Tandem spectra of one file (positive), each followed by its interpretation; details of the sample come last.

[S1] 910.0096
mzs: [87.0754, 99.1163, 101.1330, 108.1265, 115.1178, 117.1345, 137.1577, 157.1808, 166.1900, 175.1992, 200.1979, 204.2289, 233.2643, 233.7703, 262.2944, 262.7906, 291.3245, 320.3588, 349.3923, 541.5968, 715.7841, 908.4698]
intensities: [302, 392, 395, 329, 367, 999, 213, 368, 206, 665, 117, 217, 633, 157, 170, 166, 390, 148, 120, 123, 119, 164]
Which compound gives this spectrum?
By mass alone: 101.1330 C7H17+, 99.1163 C7H15+. Retention 9.6 min.

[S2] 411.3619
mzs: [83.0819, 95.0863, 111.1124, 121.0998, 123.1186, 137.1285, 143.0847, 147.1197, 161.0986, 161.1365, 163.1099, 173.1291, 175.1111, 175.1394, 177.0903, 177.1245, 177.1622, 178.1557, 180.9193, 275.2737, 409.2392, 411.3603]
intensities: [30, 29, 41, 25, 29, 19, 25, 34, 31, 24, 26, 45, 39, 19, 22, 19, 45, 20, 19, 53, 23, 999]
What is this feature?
Fragment formulas: 275.2737 C20H35+, 175.1111 C12H15O+, 95.0863 C7H11+. Best ion formula, uncertain: C29H47O+. Retention 9.6 min.

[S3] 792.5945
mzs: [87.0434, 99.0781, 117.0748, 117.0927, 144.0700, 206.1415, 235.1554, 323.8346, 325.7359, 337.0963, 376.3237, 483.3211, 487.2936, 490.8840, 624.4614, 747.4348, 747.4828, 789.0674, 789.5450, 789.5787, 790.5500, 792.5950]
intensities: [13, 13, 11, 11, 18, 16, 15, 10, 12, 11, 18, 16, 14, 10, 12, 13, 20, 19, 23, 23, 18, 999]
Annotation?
Best ion formula, uncertain: C44H83NNaO9+. This ion alone may not settle the call. Retention 9.7 min.

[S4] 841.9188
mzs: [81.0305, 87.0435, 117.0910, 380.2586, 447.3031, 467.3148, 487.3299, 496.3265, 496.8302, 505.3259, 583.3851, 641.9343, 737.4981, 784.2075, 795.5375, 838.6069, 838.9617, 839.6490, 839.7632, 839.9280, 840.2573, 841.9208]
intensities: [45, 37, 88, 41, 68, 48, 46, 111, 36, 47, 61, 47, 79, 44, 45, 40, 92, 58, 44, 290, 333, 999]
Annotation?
By mass alone: 117.0910 C6H13O2+, 87.0435 C4H7O2+. Retention 9.7 min.

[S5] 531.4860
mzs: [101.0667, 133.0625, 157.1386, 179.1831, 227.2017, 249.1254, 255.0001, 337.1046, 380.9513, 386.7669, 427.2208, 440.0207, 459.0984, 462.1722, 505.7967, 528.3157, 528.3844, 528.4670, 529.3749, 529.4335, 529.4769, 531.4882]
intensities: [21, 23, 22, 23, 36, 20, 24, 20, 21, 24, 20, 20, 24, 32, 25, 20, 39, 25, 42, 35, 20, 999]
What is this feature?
Ion formula C32H64N2NaO2+; adduct and structure open. This ion alone may not settle the call. Retention 9.7 min.

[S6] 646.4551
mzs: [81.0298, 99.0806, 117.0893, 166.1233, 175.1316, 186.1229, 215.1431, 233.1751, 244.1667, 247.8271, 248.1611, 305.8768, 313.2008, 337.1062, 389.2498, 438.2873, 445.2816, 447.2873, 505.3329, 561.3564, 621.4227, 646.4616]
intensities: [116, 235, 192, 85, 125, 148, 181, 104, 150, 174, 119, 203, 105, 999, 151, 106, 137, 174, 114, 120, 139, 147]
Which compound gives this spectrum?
By mass alone: 166.1233 C10H16NO+, 99.0806 C6H11O+. Retention 9.7 min.

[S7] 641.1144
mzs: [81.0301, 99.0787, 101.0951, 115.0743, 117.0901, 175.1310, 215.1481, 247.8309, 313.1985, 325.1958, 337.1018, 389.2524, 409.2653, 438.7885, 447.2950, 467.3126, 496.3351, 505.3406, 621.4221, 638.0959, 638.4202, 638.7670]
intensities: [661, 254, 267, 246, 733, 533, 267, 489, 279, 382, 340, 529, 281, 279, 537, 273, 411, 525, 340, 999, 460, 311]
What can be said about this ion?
Best ion formula, uncertain: C30H25O16+. This scan alone may not settle the call. Some main peaks are unassigned, so the spectrum may be mixed. Retention 9.7 min.

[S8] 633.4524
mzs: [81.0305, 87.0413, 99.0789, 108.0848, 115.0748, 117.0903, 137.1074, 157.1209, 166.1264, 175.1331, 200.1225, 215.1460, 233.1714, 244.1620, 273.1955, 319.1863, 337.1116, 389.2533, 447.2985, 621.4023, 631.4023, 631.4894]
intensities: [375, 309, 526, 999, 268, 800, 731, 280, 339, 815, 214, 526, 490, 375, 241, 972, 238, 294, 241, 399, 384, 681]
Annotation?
By mass alone: 137.1074 C8H13N2+. Retention 9.8 min.

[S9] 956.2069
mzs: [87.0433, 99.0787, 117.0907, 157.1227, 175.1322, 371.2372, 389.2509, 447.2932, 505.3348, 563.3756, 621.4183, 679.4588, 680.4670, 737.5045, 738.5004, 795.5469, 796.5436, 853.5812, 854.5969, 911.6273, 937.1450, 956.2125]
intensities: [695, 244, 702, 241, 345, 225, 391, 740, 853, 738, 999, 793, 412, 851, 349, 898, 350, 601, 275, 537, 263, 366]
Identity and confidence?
By mass alone: 157.1227 C9H17O2+, 87.0433 C4H7O2+. Retention 9.9 min.

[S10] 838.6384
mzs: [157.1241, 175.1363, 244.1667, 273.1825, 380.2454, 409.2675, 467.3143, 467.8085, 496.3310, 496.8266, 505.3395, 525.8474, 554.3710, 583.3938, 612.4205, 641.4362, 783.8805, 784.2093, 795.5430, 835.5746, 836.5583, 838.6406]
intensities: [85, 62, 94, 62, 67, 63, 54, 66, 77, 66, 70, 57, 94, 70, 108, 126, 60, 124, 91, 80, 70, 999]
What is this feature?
Best ion formula, uncertain: C46H89NNaO10+. This ion alone may not settle the call. Retention 9.9 min.

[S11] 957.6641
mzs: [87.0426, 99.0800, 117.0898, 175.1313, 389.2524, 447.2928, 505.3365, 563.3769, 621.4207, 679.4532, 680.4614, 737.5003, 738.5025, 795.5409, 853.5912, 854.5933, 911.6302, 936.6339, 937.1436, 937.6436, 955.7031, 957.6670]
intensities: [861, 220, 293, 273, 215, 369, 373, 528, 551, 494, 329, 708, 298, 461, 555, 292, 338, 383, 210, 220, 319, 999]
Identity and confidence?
Unknown. Retention 9.9 min.

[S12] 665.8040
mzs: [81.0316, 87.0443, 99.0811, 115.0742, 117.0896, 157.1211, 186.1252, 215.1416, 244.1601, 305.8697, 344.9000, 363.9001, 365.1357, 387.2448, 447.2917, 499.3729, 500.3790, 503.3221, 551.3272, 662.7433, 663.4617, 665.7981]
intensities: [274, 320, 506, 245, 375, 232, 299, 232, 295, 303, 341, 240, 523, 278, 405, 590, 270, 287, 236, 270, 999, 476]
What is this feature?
Likely inorganic or metal-containing ion. This scan alone may not settle the call. Retention 9.9 min.

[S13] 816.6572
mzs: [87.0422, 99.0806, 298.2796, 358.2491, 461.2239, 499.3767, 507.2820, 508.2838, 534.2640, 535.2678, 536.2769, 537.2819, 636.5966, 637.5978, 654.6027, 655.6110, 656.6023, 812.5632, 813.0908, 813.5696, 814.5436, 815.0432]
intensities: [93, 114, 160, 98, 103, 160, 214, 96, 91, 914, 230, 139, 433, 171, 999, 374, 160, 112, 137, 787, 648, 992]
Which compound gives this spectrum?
Mass differences fit C6H10O5 to 654.6027, C6H12O6 to 636.5966. Fragment formulas: 654.6027 C40H80NO5+, 99.0806 C6H11O+. Likely formula C46H89NO10 ([M+H]+, ion C46H90NO10+). Some main peaks are unassigned, so the spectrum may be mixed. Retention 9.9 min.

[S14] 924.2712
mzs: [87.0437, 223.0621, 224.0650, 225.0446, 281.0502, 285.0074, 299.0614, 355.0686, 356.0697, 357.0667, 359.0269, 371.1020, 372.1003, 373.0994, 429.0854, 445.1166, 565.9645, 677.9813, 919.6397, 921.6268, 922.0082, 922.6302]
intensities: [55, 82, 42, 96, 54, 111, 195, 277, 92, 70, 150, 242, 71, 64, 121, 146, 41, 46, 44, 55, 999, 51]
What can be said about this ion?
Likely siloxane background ion. Retention 9.9 min.

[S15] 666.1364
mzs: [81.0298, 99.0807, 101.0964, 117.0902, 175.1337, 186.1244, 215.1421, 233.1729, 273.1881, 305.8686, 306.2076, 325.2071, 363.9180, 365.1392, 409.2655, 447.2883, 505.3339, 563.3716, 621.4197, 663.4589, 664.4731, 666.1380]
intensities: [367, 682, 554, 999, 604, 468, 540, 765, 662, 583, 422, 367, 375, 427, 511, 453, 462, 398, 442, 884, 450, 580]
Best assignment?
Likely inorganic or metal-containing ion. This scan alone may not settle the call. Retention 9.9 min.

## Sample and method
Organism or sample type: Homo sapiens
Acquired on: maXis
Sample metadata: material: feces
Title: Danone fermentation study
Accession: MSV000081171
